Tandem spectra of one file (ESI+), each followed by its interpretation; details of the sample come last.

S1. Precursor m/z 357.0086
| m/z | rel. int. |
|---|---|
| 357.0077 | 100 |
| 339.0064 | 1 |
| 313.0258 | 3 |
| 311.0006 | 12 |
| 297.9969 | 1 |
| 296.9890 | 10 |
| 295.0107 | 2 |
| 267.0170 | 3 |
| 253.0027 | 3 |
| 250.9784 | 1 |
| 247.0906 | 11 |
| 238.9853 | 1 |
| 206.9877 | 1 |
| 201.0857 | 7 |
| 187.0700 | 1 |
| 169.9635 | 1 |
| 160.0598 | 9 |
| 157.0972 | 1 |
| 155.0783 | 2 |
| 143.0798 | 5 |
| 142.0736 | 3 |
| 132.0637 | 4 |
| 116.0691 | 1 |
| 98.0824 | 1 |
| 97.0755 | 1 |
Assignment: Neutral losses: C2H4O2 to 296.9890. Formula: undetermined. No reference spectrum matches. Observed at 0.3 min.

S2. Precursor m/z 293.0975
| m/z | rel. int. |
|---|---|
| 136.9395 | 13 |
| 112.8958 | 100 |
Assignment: Likely inorganic or metal-containing ion. (p = 0.80). Observed at 0.4 min.

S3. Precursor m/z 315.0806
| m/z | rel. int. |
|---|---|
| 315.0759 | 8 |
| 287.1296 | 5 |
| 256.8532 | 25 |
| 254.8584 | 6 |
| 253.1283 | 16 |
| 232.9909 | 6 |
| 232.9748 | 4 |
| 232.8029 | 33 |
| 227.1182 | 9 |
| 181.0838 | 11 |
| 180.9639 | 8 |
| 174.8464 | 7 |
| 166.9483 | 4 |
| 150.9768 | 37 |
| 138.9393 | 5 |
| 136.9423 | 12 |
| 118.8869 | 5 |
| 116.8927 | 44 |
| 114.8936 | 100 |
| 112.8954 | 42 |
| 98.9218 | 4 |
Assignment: Best ion formula, uncertain: C10H16N2NaO8+. This ion alone may not settle the call. Some main peaks are unassigned, so the spectrum may be mixed. Observed at 0.4 min.

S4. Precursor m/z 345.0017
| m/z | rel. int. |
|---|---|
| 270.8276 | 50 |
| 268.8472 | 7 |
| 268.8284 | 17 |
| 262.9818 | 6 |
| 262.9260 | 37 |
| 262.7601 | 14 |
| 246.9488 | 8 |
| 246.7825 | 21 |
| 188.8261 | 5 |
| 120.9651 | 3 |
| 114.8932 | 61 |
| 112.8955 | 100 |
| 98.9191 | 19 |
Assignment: Likely inorganic or metal-containing ion. (p = 0.80). Observed at 0.4 min.

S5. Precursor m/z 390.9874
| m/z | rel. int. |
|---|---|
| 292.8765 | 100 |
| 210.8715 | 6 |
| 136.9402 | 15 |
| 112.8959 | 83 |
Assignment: Likely inorganic or metal-containing ion. (p = 0.65). Observed at 0.4 min.

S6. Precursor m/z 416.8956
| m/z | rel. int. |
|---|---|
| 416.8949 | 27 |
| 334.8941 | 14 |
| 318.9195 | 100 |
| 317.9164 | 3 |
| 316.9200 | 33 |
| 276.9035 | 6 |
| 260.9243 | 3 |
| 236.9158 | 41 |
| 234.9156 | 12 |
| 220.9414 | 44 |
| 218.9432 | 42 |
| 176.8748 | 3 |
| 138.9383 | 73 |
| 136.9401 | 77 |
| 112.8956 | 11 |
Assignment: Likely inorganic or metal-containing ion. (p = 0.80). Observed at 0.4 min.

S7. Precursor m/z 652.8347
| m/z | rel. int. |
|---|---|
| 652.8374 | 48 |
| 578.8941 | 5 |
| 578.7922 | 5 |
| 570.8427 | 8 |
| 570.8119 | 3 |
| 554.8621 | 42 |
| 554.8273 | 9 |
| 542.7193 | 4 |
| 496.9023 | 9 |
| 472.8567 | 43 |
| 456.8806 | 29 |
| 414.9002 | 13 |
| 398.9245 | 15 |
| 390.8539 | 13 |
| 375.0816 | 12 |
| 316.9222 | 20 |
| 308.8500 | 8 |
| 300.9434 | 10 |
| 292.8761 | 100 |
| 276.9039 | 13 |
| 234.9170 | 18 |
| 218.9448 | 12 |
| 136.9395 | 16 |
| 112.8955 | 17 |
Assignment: Likely inorganic or metal-containing ion. (p = 0.80). Observed at 0.4 min.

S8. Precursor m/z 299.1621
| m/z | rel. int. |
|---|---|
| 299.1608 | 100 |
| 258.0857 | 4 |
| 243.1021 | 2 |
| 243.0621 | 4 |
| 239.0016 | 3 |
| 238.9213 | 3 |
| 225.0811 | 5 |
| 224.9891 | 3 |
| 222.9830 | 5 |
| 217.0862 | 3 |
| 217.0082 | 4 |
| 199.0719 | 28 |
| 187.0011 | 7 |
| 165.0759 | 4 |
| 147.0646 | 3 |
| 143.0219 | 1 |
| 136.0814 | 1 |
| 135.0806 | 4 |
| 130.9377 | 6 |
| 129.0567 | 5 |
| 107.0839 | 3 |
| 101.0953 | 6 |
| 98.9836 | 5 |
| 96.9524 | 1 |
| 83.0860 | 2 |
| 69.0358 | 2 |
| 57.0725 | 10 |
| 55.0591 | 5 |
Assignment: [M+H]+ of C12H27O6P, probably Bis(2-butoxyethyl) hydrogen phosphate, CCCCOCCOP(=O)(O)OCCOCCCC. Observed at 0.4 min.

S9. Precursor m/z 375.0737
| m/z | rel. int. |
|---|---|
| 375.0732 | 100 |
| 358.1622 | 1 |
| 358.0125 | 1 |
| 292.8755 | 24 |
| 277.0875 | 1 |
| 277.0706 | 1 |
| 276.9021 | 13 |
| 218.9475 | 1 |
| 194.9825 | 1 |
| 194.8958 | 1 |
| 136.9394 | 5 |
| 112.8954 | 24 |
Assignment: Likely inorganic or metal-containing ion. (p = 0.65). Observed at 0.5 min.

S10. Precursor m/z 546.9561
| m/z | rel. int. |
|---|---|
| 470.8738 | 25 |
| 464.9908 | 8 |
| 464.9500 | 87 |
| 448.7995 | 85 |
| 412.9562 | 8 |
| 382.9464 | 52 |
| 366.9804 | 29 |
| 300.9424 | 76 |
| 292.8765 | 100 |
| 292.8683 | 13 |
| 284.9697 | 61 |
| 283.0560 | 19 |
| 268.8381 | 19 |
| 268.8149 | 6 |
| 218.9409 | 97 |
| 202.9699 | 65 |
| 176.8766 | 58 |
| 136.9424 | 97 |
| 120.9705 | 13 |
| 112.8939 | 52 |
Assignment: Likely inorganic or metal-containing ion. (p = 0.80). Observed at 0.5 min.

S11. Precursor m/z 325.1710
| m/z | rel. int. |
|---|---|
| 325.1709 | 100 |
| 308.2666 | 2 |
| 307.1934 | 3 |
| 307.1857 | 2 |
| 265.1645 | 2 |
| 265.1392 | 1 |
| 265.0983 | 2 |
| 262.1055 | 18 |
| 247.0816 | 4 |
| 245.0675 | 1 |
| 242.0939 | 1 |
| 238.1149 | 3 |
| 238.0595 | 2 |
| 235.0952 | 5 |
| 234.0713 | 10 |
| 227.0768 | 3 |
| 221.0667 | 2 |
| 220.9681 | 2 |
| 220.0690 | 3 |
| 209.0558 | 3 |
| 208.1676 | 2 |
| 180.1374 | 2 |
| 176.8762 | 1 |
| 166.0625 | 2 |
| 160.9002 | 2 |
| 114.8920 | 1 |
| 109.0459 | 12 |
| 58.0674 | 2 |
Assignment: Ion formula C20H22FN2O+; adduct and structure open. Observed at 0.5 min.

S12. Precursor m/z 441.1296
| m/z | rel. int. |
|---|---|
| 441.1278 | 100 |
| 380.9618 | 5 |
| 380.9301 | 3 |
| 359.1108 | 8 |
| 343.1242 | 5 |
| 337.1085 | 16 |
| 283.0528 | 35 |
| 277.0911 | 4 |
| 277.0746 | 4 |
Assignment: Formula candidates: C23H25N2O3S2+ 0.15. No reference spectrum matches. Observed at 0.6 min.

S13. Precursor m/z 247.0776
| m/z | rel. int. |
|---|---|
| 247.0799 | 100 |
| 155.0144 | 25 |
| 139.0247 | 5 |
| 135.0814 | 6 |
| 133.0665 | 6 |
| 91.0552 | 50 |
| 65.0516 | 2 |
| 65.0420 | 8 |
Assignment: Best ion formula, uncertain: C14H15O2S+. This scan alone may not settle the call. Observed at 0.6 min.

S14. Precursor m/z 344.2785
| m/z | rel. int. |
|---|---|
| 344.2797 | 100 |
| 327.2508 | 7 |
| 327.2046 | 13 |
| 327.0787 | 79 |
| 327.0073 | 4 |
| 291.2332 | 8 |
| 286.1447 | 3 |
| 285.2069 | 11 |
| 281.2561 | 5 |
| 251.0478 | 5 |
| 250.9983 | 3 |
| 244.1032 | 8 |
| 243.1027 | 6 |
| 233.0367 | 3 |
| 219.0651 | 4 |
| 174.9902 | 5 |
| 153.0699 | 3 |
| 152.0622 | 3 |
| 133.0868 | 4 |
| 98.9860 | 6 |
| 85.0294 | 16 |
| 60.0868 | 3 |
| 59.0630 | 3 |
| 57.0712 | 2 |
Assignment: Best ion formula, uncertain: C19H38NO4+. Observed at 0.7 min.

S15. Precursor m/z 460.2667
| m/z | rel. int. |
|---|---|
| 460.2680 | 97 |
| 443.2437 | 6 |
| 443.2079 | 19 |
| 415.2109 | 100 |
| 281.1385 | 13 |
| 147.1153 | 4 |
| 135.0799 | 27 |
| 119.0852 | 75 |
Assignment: Best ion formula, uncertain: C26H38NO6+. (p = 0.59). Observed at 0.8 min.
Fragment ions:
  119.0852 C9H11+
  135.0799 C9H11O+
  281.1385 C15H21O5+
  415.2109 C24H31O6+
  443.2437 C26H35O6+
  460.2680 C26H38NO6+ precursor

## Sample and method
Sample origin: Homo sapiens
Study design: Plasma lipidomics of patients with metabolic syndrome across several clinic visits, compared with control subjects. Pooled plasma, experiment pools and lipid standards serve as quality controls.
Material: plasma
Clinical group: control
Project: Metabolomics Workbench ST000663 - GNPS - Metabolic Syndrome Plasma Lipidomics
